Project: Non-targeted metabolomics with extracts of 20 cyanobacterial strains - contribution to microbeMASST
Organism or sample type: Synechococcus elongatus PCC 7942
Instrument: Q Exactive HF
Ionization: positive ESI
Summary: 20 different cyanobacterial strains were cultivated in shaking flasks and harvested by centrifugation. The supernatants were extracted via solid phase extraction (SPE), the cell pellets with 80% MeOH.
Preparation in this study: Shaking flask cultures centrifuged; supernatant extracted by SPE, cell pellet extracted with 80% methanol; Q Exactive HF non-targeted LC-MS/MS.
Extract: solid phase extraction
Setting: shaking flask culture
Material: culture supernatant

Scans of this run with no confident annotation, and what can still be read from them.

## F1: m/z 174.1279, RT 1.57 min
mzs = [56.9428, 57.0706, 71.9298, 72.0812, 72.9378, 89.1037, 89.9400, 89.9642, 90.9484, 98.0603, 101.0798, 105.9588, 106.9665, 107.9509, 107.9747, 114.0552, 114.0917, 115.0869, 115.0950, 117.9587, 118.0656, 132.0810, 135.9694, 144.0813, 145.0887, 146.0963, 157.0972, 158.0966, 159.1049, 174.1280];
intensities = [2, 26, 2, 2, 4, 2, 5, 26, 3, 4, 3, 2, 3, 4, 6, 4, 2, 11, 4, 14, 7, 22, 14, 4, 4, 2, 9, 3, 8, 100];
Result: Tentatively 2,2,4-Trimethyl-1,2-dihydroquinoline, CC1=CC(C)(C)Nc2ccccc21 (C12H15N, [M+H]+).

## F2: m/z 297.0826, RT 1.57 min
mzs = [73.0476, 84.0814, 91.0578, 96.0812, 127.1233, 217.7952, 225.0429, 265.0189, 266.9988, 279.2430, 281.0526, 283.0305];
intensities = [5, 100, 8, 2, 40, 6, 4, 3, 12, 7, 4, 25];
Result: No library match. No formula scored well. Small ions: 84.0814 C5H10N+. Commonly read as 84.0814 (lysine or pipecolate immonium), though other structures fit.

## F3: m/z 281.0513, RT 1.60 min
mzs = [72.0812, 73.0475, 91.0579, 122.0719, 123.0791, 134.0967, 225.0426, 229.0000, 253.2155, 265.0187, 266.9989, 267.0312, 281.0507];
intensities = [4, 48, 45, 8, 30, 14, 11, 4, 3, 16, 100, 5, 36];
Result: Likely siloxane background ion. (p = 0.95)
